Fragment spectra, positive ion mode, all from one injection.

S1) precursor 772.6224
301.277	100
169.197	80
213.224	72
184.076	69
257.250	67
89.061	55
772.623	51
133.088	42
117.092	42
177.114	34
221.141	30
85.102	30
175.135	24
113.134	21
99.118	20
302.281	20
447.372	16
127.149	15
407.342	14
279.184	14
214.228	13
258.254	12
Small ions: 127.149 C9H19+, 117.092 C6H13O2+, 113.134 C8H17+, 99.118 C7H15+, 89.061 C4H9O2+, 85.102 C6H13+. Possible markers: 89.061 (polyethylene glycol unit). tR 8.9 min.

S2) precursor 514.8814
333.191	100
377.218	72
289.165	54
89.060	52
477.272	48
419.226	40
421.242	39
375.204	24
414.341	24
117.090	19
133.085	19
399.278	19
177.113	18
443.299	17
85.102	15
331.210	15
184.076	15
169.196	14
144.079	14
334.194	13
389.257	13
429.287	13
Small ions: 169.196 C12H25+, 89.060 C4H9O2+, 85.102 C6H13+. Possible markers: 89.060 (polyethylene glycol unit). tR 8.9 min.

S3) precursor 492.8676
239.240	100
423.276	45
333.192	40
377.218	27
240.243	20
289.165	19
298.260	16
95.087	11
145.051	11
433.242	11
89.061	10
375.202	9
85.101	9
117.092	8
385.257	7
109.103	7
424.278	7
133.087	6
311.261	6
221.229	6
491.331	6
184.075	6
Small ions: 109.103 C8H13+, 95.087 C7H11+, 89.061 C4H9O2+, 85.101 C6H13+. tR 9.0 min.

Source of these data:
Source given for the study: food metagenome
Mass spectrometer: maXis
Preparation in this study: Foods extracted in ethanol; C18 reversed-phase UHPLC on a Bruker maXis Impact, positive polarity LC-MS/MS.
Study design: Untargeted LC-MS/MS metabolomics of simple and complex foods extracted in ethanol, part of a global food survey (plate 1). Samples were run at different dilutions alongside solvent blanks and standard mixes.
Method: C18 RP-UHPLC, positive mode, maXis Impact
Extract: ethanol
Dose: 1x dilution
Material: food
Project: FOOD Project - Plate 1
